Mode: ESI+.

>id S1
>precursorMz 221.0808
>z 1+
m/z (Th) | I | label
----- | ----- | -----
130.0320 | 282 | 
131.0359 | 383 | 
137.0598 | 10000 | C8H9O2+ loss of C4H4O2
143.0490 | 512 | C10H7O+ loss of C2H6O3
153.0546 | 455 | C8H9O3+ loss of C4H4O
160.0524 | 287 | 
161.0597 | 635 | C10H9O2+ loss of C2H4O2
171.0440 | 475 | C11H7O2+ loss of CH6O2
175.0753 | 661 | C11H11O2+ loss of CH2O2
203.0703 | 5522 | C12H11O3+ loss of H2O
[M+H]+ of C12H12O4; probably Feruperic acid, COc1cc(C=CC=CC(=O)O)ccc1O or a near isomer. Estimated probability 0.70. It comes off at 375 s.
Chance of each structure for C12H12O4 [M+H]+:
Feruperic acid, COc1cc(C=CC=CC(=O)O)ccc1O 0.42
other 0.58

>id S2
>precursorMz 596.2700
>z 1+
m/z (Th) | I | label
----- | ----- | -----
97.0285 | 1086 | C5H5O2+
127.0391 | 1120 | C6H7O3+
137.0597 | 4744 | C8H9O2+
145.0498 | 1274 | C6H9O4+
163.0754 | 5044 | C10H11O2+
177.0912 | 1633 | C11H13O2+
205.0860 | 10000 | C12H13O3+
223.0966 | 3293 | C12H15O4+
229.0862 | 1077 | C14H13O3+
247.0969 | 735 | C14H15O4+
C29H42NO12+; most likely C29H38O12 as [M+NH4]+. No structure assigned. Estimated probability 0.82. It comes off at 383 s.

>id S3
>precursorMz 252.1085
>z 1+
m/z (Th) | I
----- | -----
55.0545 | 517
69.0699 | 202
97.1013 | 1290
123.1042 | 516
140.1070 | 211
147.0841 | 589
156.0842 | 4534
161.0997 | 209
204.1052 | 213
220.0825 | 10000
Ranked ion formulas (unconfirmed): C10H22NO2S2+ (100% of fragment height). Losses from the precursor: CH4O to 220.0825. Small ions: 55.0545 C4H7+. It comes off at 397 s.

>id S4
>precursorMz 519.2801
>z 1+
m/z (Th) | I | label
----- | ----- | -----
83.0855 | 8262 | C6H11+
107.0855 | 4380 | C8H11+
111.0805 | 3643 | C7H11O+
117.0699 | 2467 | C9H9+
121.1012 | 2251 | C9H13+
149.0961 | 5903 | C10H13O+
201.1638 | 5811 | C15H21+
219.1743 | 10000 | C15H23O+
247.1692 | 3276 | C16H23O2+
339.2165 | 3962 | C19H31O5+
C25H43O11+; most likely C25H42O11 as [M+H]+. No structure assigned. Estimated probability 0.87. It comes off at 409 s.

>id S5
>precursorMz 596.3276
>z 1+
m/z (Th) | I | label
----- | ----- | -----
81.0699 | 1902 | C6H9+
129.0546 | 1836 | C6H9O3+
137.0963 | 2808 | C9H13O+
157.0864 | 2051 | C8H13O3+
189.1122 | 1558 | C9H17O4+
221.1172 | 3171 | C13H17O3+
273.1848 | 2849 | C18H25O2+
291.1950 | 1664 | C18H27O3+
365.2331 | 2028 | 
399.2378 | 10000 | C21H35O7+
Best ion formula, uncertain: C27H50NO13+. Estimated probability 0.61. It comes off at 411 s.

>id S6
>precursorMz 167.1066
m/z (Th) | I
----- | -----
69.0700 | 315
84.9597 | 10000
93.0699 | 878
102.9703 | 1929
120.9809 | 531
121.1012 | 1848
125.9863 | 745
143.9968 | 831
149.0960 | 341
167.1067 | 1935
Best ion formula, uncertain: C10H15O2+. Some main peaks are unassigned, so the spectrum may be mixed. It comes off at 436 s.

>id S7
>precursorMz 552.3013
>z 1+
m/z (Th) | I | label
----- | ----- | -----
69.0700 | 10000 | C5H9+
81.0699 | 7041 | C6H9+
95.0856 | 6514 | C7H11+
97.0648 | 6172 | C6H9O+
133.1012 | 4946 | C10H13+
149.0962 | 6074 | C10H13O+
201.1640 | 4092 | C15H21+
229.1587 | 5791 | C16H21O+
247.1693 | 6768 | C16H23O2+
321.2062 | 8794 | 
C25H46NO12+; most likely C25H42O12 as [M+NH4]+. No structure assigned. Estimated probability 0.78. It comes off at 438 s.

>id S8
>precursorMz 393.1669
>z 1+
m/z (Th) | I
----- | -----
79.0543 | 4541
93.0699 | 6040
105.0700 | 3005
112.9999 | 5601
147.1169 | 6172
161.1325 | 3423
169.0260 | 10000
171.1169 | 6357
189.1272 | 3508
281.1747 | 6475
Ranked ion formulas (unconfirmed): C17H30O8P+ (100% of fragment height); C22H26NaO5+ (100% of fragment height). Small ions: 171.1169 C13H15+, 161.1325 C12H17+, 147.1169 C11H15+, 105.0700 C8H9+, 93.0699 C7H9+, 79.0543 C6H7+. It comes off at 451 s.

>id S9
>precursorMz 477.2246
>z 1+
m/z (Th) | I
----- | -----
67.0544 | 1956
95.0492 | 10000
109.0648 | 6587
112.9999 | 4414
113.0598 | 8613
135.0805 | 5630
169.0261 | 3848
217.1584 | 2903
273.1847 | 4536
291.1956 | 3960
Ranked ion formulas (unconfirmed): C22H38O9P+ (100% of fragment height); C27H34NaO6+ (100% of fragment height). If right, neutral C22H37O9P, [M+H]+. If C22H38O9P+: peaks explained: 291.1956 C18H27O3+, 273.1847 C18H25O2+, 217.1584 C15H21O+, 169.0261 C4H10O5P+, 135.0805 C9H11O+, 113.0598 C6H9O2+, 112.9999 CH6O4P+, 109.0648 C7H9O+, 95.0492 C6H7O+, 67.0544 C5H7+. It comes off at 476 s.

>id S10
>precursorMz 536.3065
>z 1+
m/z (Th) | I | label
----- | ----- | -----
93.0699 | 5586 | C7H9+
119.0856 | 4839 | C9H11+
121.1012 | 9409 | C9H13+
131.0856 | 4189 | C10H11+
133.1012 | 9795 | C10H13+
145.1012 | 4185 | C11H13+
147.1168 | 7646 | C11H15+
149.0962 | 5537 | C10H13O+
213.1637 | 9131 | C16H21+
231.1743 | 10000 | C16H23O+
C25H46NO11+; most likely C25H42O11 as [M+NH4]+. No structure assigned. Estimated probability 0.78. It comes off at 482 s.

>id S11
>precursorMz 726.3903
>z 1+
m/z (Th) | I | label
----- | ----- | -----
81.0699 | 5967 | C6H9+
85.0284 | 4634 | C4H5O2+
93.0700 | 4509 | C7H9+
121.1011 | 4666 | C9H13+
133.1012 | 4871 | C10H13+
147.1168 | 4583 | C11H15+
149.1325 | 7002 | C11H17+
159.1167 | 4761 | C12H15+
259.2056 | 10000 | C18H27O+
269.1747 | 6211 | C15H25O4+
Best ion formula, uncertain: C33H60NO16+. Estimated probability 0.56. It comes off at 495 s.

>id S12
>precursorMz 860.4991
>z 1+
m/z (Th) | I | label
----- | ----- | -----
81.0699 | 8130 | C6H9+
109.0651 | 4565 | C7H9O+
123.0805 | 4753 | C8H11O+
147.0807 | 3738 | C10H11O+
153.0915 | 4409 | C9H13O2+
163.1125 | 4539 | C11H15O+
217.1580 | 5264 | C15H21O+
245.1539 | 9150 | C16H21O2+
273.1847 | 10000 | C18H25O2+
291.1955 | 7739 | C18H27O3+
Best ion formula, uncertain: C43H74NO16+. Estimated probability 0.63. It comes off at 518 s.

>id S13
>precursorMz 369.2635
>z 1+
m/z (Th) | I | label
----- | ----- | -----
81.0701 | 2421 | C6H9+
85.1012 | 5469 | C6H13+
105.0700 | 10000 | C8H9+
107.0859 | 2135 | C8H11+
109.1013 | 4631 | C8H13+
113.0962 | 5825 | C7H13O+
133.1011 | 3140 | C10H13+
165.1271 | 5186 | C11H17O+
277.2161 | 7236 | C18H29O2+ loss of C3H8O3
295.2271 | 6553 | C18H31O3+ loss of C3H6O2
A weak lead: MG 18:3;O, C21H36O5, [M+H]+. Estimated probability 0.50. It comes off at 559 s.

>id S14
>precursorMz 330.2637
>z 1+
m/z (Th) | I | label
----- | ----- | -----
83.0856 | 807 | C6H11+
97.1012 | 3186 | C7H13+
107.0856 | 934 | C8H11+
125.0961 | 7505 | C8H13O+
135.0802 | 610 | C9H11O+
143.1069 | 646 | C8H15O2+
153.0911 | 739 | C9H13O2+
171.1014 | 1965 | C9H15O3+
189.1121 | 10000 | C9H17O4+
277.2162 | 3252 | C18H29O2+ loss of 2 H2O + NH3
C18H36NO4+; most likely C18H32O4 as [M+NH4]+. No structure assigned. Likely class: Fatty Acyls. Estimated probability 0.73. It comes off at 586 s.
Chance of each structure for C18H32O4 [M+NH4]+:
9-[(Z)-non-2-enoxy]-9-oxononanoic acid, CCCCCCC=CCOC(=O)CCCCCCCC(=O)O 0.49
other 0.51

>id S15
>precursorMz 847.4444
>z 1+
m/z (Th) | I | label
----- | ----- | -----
301.0896 | 1722 | C11H18NaO8+
315.1060 | 1233 | C12H20NaO8+
415.1605 | 1303 | C19H27O10+
495.1860 | 1842 | C24H31O11+
505.2408 | 10000 | C25H38NaO9+
537.2339 | 1862 | C27H37O11+
567.2789 | 1460 | 
577.2655 | 2125 | C30H41O11+
583.3138 | 2884 | 
605.2949 | 1268 | 
Best ion formula, uncertain: C43H68NaO15+. Estimated probability 0.57. It comes off at 613 s.

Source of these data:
Sample origin: Arabidopsis thaliana
MS platform: Q Exactive
Study design: Kava (Piper methysticum) styrylpyrone synthases SPS1 and SPS2 and chalcone synthase CHS were expressed in the Arabidopsis thaliana tt4-2 mutant background. Metabolite profiles of independent transgenic lines are compared with the tt4-2 mutant and wild-type Columbia.
This injection: genotype: tt4-2 mutant expressing kava SPS1
Study: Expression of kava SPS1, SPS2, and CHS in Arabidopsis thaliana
Tags: kava, Piper methysticum
